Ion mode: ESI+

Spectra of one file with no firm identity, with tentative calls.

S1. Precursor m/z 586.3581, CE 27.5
91.0548, 37 [C7H7+]
105.0703, 49 [C8H9+]
117.0702, 48 [C9H9+]
129.0699, 30 [C10H9+]
131.0855, 39 [C10H11+]
143.0854, 41 [C11H11+]
145.1011, 64 [C11H13+]
155.0854, 19 [C12H11+]
157.1010, 28 [C12H13+]
173.0961, 100 [C12H13O+]
185.1325, 31 [C14H17+]
203.1431, 21 [C14H19O+]
213.1272, 28 [C15H17O+]
231.1378, 52 [C15H19O2+]
Result: Best ion formula, uncertain: C30H52NO10+. Confidence 0.87.

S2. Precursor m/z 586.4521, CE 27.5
57.0707, 39 [C4H9+]
71.0863, 25 [C5H11+]
73.0655, 8 [C4H9O+]
85.1018, 20 [C6H13+]
87.0447, 6 [C4H7O2+]
89.0603, 100 [C4H9O2+]
117.0913, 6 [C6H13O2+]
133.0860, 52 [C6H13O3+]
155.1794, 5 [C11H23+]
177.1121, 21 [C8H17O4+]
199.2058, 4 [C13H27O+]
243.2320, 9 [C15H31O2+]
287.2578, 5 [C17H35O3+]
569.4266, 6 [C29H61O10+ (NH3 lost)]
Result: Tentatively CCCCCCCCCCCOCCOCCOCCOCCOCCOCCOCCOCCOCCO or a related isomer (C29H60O10, [M+NH4]+). Confidence 0.62.
Candidates for C29H60O10 [M+NH4]+, with the chance of each: CCCCCCCCCCCOCCOCCOCCOCCOCCOCCOCCOCCOCCO 0.62 | none of these 0.38

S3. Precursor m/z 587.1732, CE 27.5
79.0548, 8 [C6H7+]
103.0546, 15 [C8H7+]
105.0702, 68 [C8H9+]
115.0545, 16 [C9H7+]
118.0415, 7
131.0494, 8 [C9H7O+]
133.0648, 62 [C9H9O+]
143.0602, 7
161.0596, 100 [C10H9O2+]
191.0702, 25 [C11H11O3+]
193.0858, 57 [C11H13O3+]
209.0807, 8 [C11H13O4+]
215.0676, 21 [C11H12NaO3+]
483.1621, 35 [C24H28NaO9+]
Result: Best ion formula, uncertain: C27H32NaO13+. Confidence 0.58.

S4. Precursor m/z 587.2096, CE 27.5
81.0707, 1 [C6H9+]
91.9302, 1
96.9016, 1
163.0390, 1 [C9H7O3+]
177.0549, 1 [C10H9O3+]
321.2437, 1 [C20H33O3+]
411.1661, 1 [C20H27O9+]
587.2097, 100 [C28H36NaO12+ precursor]
Result: Best ion formula, uncertain: C28H36NaO12+. Confidence 0.85.

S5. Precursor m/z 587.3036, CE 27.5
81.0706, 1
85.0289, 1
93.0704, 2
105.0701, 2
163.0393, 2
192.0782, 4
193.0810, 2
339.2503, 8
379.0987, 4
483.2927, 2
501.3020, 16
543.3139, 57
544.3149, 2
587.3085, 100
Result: Neutral losses: CO2 to 543.3139. No confident formula. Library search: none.

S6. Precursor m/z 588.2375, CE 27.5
70.0295, 21 [C3H4NO+]
76.0222, 20 [C2H6NS+]
76.0400, 10 [C2H6NO2+]
84.0449, 7 [C4H6NO+]
99.0557, 8 [C4H7N2O+]
130.0498, 7 [C5H8NO3+]
145.0607, 100 [C5H9N2O3+]
162.0218, 10 [C5H8NO3S+]
179.0485, 25
233.0591, 8
274.1025, 7
281.1533, 44
308.0906, 28 [C10H18N3O6S+]
459.1944, 21 [C24H31N2O5S+]
Result: Best ion formula, uncertain: C29H38N3O8S+. Confidence 0.60.
Candidates for C29H37N3O8S [M+H]+, with the chance of each: NC(CCC(=O)NC(CSC(c1ccccc1)C(O)CCC(=O)CCc1ccccc1)C(=O)NCC(=O)O)C(=O)O 0.12 | NC(CCC(=O)NC(CSC(CCC(=O)CCc1ccccc1)C(O)c1ccccc1)C(=O)NCC(=O)O)C(=O)O 0.06 | CCCC(SCC(NC(=O)CCC(N)C(=O)O)C(=O)NCC(=O)O)C1=C2CCC(Cc3ccccc3)=CC2C(=O)O1 0.06 | NC(CCC(=O)NC(CSC(CCc1ccccc1)C(O)C(=O)CCc1ccccc1)C(=O)NCC(=O)O)C(=O)O 0.03 | none of these 0.73

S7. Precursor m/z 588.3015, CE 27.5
55.0551, 27 [C4H7+]
69.0342, 2
81.0341, 3
83.0498, 100 [C5H7O+]
85.0289, 5 [C4H5O2+]
97.0290, 5 [C5H5O2+]
101.0601, 16 [C5H9O2+]
109.0286, 3
127.0391, 5 [C6H7O3+]
183.1016, 16 [C10H15O3+]
201.1122, 2
227.0910, 14 [C11H15O5+]
245.1020, 28 [C11H17O6+]
Result: Best ion formula, uncertain: C28H46NO12+. Confidence 0.87.

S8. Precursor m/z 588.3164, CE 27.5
91.0548, 44 [C7H7+]
95.0496, 31 [C6H7O+]
105.0339, 94 [C7H5O+]
105.0702, 52 [C8H9+]
117.0701, 54 [C9H9+]
129.0699, 39 [C10H9+]
131.0856, 49 [C10H11+]
143.0855, 50 [C11H11+]
145.1011, 60 [C11H13+]
155.0855, 25 [C12H11+]
173.0961, 100 [C12H13O+]
185.1324, 24 [C14H17+]
213.1272, 30 [C15H17O+]
231.1378, 54 [C15H19O2+]
Result: Best ion formula, uncertain: C32H46NO9+. Confidence 0.68.

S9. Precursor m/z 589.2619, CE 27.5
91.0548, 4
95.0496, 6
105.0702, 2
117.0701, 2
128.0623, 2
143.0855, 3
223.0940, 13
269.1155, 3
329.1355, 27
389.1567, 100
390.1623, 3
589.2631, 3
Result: Small ions: 95.0496 C6H7O+. Formula candidates: C29H42NaO11+, score 0.30. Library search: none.

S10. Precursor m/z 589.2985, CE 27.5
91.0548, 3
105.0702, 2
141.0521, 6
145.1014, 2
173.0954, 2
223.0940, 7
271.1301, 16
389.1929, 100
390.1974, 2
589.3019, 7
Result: Formula candidates: C30H46NaO10+, score 0.31. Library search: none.

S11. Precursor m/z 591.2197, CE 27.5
239.0678, 5 [C13H12NaO3+]
347.1253, 10 [C20H20NaO4+]
391.1149, 100 [C21H20NaO6+]
392.1190, 5
Result: Best ion formula, uncertain: C31H36NaO10+. Confidence 0.89.

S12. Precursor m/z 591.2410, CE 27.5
91.0548, 3
93.0704, 2
95.0495, 2
105.0702, 3
127.0003, 5 [C3H4NaO4+]
145.1013, 3
239.0887, 4 [C10H16NaO5+]
271.1303, 18 [C15H20NaO3+]
289.1411, 3
331.1513, 20 [C17H24NaO5+]
375.1411, 100 [C18H24NaO7+]
376.1441, 3
Result: Best ion formula, uncertain: C28H40NaO12+. Confidence 0.51.

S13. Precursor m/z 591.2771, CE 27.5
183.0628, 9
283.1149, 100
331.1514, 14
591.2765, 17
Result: Formula candidates: C29H44NaO11+, score 0.41. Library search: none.

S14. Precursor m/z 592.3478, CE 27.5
79.0549, 30 [C6H7+]
81.0705, 77 [C6H9+]
91.0547, 32 [C7H7+]
105.0701, 37 [C8H9+]
109.0651, 62 [C7H9O+]
117.0701, 40 [C9H9+]
129.0699, 30 [C10H9+]
131.0857, 42 [C10H11+]
143.0856, 38 [C11H11+]
145.1009, 41 [C11H13+]
157.1012, 20 [C12H13+]
173.0960, 100 [C12H13O+]
213.1269, 31 [C15H17O+]
231.1374, 51 [C15H19O2+]
Result: Best ion formula, uncertain: C32H50NO9+. Confidence 0.89.

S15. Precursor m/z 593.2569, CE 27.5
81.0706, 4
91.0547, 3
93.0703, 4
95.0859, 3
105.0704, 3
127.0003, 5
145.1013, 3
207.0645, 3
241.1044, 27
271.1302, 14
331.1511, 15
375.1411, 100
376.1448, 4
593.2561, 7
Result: Formula candidates: C28H42NaO12+, score 0.32. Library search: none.

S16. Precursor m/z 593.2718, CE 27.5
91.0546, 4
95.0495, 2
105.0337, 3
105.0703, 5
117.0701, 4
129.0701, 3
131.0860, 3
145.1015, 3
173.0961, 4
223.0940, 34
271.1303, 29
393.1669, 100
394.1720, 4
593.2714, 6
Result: Formula candidates: C32H42NaO9+, score 0.32. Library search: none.

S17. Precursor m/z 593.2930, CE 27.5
81.0704, 4 [C6H9+]
203.0529, 3
243.0480, 3
245.0630, 8 [C8H14NaO7+]
287.0370, 21 [C9H12NaO9+]
289.0527, 85 [C9H14NaO9+]
327.2288, 15 [C20H32NaO2+]
329.2445, 12 [C20H34NaO2+]
345.2403, 5 [C20H34NaO3+]
531.2931, 5 [C28H44NaO8+ (CH2O3 lost)]
549.3030, 17 [C28H46NaO9+ (CO2 lost)]
557.2714, 9
575.2821, 35 [C29H44NaO10+ (H2O lost)]
593.2924, 100 [C29H46NaO11+ precursor]
Result: Likely formula C29H46O11 ([M+Na]+, ion C29H46NaO11+). Likely class: Prenol lipids. Confidence 0.90.

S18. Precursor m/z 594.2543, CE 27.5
67.0549, 71 [C5H7+]
79.0550, 72 [C6H7+]
81.0341, 46 [C5H5O+]
81.0705, 100 [C6H9+]
85.0288, 59 [C4H5O2+]
91.0546, 46 [C7H7+]
93.0705, 61 [C7H9+]
95.0859, 63 [C7H11+]
105.0703, 64 [C8H9+]
121.1011, 54 [C9H13+]
125.0597, 49 [C7H9O2+]
275.2003, 54 [C18H27O2+]
293.2111, 99 [C18H29O3+]
311.2215, 56 [C18H31O4+]
Result: Best ion formula, uncertain: C29H40NO12+. Confidence 0.61.

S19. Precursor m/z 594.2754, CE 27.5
55.0551, 36 [C4H7+]
81.0340, 17 [C5H5O+]
83.0497, 61 [C5H7O+]
85.0290, 24 [C4H5O2+]
101.0602, 45 [C5H9O2+]
109.0287, 34 [C6H5O2+]
127.0389, 16 [C6H7O3+]
137.0232, 19 [C7H5O3+]
147.0440, 17 [C9H7O2+]
163.0391, 14 [C9H7O3+]
227.0908, 14 [C11H15O5+]
245.1019, 16 [C11H17O6+]
287.0547, 100 [C15H11O6+]
327.1438, 25 [C16H23O7+]
Result: Best ion formula, uncertain: C26H44NO14+. Confidence 0.82.

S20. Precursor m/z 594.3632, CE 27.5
91.0547, 41 [C7H7+]
105.0702, 57 [C8H9+]
117.0701, 60 [C9H9+]
129.0699, 34 [C10H9+]
131.0856, 41 [C10H11+]
143.0854, 41 [C11H11+]
145.1011, 65 [C11H13+]
149.0233, 42 [C8H5O3+]
157.1011, 25 [C12H13+]
173.0960, 100 [C12H13O+]
185.1323, 28 [C14H17+]
193.0495, 24 [C10H9O4+]
231.1378, 32 [C15H19O2+]
577.1335, 36
Result: Likely formula C32H48O9 ([M+NH4]+, ion C32H52NO9+). Confidence 0.76.

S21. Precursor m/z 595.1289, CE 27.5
53.0394, 4
69.0342, 9 [C4H5O+]
81.0342, 16 [C5H5O+]
85.0290, 8 [C4H5O2+]
97.0289, 16 [C5H5O2+]
99.0445, 4 [C5H7O2+]
109.0287, 14 [C6H5O2+]
127.0391, 30 [C6H7O3+]
137.0234, 100 [C7H5O3+]
139.0389, 4
179.0338, 6 [C9H7O4+]
287.0550, 5 [C15H11O6+]
305.0653, 22 [C15H13O7+]
395.0762, 6 [C21H15O8+]
Result: Likely formula C26H26O16 ([M+H]+, ion C26H27O16+). Confidence 0.82.

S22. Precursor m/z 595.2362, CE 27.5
69.0344, 5 [C4H5O+]
69.0910, 6
81.0705, 6 [C6H9+]
95.0860, 6 [C7H11+]
105.0702, 9 [C8H9+]
119.0857, 5 [C9H11+]
147.1168, 8 [C11H15+]
245.0632, 6 [C8H14NaO7+]
287.0332, 7
289.0527, 100 [C9H14NaO9+]
447.2349, 6 [C23H36NaO7+]
491.2248, 37 [C24H36NaO9+]
551.2444, 9
595.2341, 37 [C27H40NaO13+ precursor]
Result: Best ion formula, uncertain: C27H40NaO13+. Confidence 0.58.

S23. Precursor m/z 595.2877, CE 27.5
57.0343, 8 [C3H5O+]
67.0550, 35 [C5H7+]
69.0706, 11 [C5H9+]
79.0549, 18 [C6H7+]
81.0339, 11 [C5H5O+]
81.0704, 26 [C6H9+]
93.0703, 21 [C7H9+]
95.0862, 23 [C7H11+]
98.9845, 24 [H4O4P+]
107.0857, 12 [C8H11+]
109.0289, 9 [C6H5O2+]
109.1015, 10 [C8H13+]
261.0378, 10 [C6H14O9P+]
335.2577, 100 [C21H35O3+]
Result: Tentatively the lipid LPI 18:3 (C27H47O12P, [M+H]+). Confidence 0.64.

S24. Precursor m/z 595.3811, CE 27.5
70.0659, 100 [C4H8N+]
72.0815, 17 [C4H10N+]
86.0970, 37 [C5H12N+]
127.0866, 20 [C6H11N2O+]
155.0814, 75 [C7H11N2O2+]
211.1441, 12 [C11H19N2O2+]
226.1550, 16 [C11H20N3O2+]
254.1499, 29 [C12H20N3O3+]
268.1655, 12 [C13H22N3O3+]
339.2391, 21
367.2337, 42 [C18H31N4O4+]
452.3232, 15 [C23H42N5O4+]
480.3179, 38 [C24H42N5O5+]
595.3804, 20 [C29H51N6O7+ precursor]
Result: Likely formula C29H50N6O7 ([M+H]+, ion C29H51N6O7+). Confidence 0.77.

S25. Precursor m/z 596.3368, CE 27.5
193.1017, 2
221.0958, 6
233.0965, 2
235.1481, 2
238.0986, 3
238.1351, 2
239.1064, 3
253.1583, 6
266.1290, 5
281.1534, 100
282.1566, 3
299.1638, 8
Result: Formula candidates: C30H50N3O7S+, score 0.09. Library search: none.

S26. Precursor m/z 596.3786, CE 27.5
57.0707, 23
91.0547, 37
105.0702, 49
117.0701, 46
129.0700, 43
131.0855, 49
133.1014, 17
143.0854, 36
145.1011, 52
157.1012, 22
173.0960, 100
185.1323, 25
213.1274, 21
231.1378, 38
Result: Formula candidates: C32H54NO9+, score 0.70. The first would be C32H50O9 as [M+NH4]+. Assuming C32H54NO9+: main product ions: 231.1378 C15H19O2+, 213.1274 C15H17O+, 185.1323 C14H17+, 173.0960 C12H13O+, 157.1012 C12H13+, 145.1011 C11H13+, 143.0854 C11H11+, 133.1014 C10H13+, 131.0855 C10H11+, 129.0700 C10H9+, 117.0701 C9H9+, 105.0702 C8H9+, 91.0547 C7H7+, 57.0707 C4H9+. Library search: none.

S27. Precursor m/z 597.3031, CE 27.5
55.0551, 11 [C4H7+]
67.0550, 30 [C5H7+]
69.0706, 17 [C5H9+]
69.0943, 15
79.0548, 9 [C6H7+]
81.0341, 9 [C5H5O+]
81.0704, 37 [C6H9+]
93.0703, 9 [C7H9+]
95.0861, 23 [C7H11+]
98.9846, 23 [H4O4P+]
109.1014, 9 [C8H13+]
337.2733, 100 [C21H37O3+]
573.3616, 13
574.3657, 34
Result: Tentatively the lipid LPI 18:2 (C27H49O12P, [M+H]+). Confidence 0.63.

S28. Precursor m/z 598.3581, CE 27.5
91.0547, 35 [C7H7+]
95.0497, 19 [C6H7O+]
105.0702, 41 [C8H9+]
117.0701, 47 [C9H9+]
129.0700, 28 [C10H9+]
131.0855, 35 [C10H11+]
133.1012, 18 [C10H13+]
143.0854, 31 [C11H11+]
145.1010, 57 [C11H13+]
157.1013, 23 [C12H13+]
173.0961, 100 [C12H13O+]
185.1322, 27 [C14H17+]
213.1268, 22 [C15H17O+]
231.1379, 40 [C15H19O2+]
Result: Best ion formula, uncertain: C31H52NO10+. Confidence 0.70.

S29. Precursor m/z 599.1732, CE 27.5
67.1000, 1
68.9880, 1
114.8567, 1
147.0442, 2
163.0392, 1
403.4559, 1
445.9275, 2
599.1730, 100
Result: Best ion formula, uncertain: C28H32NaO13+.
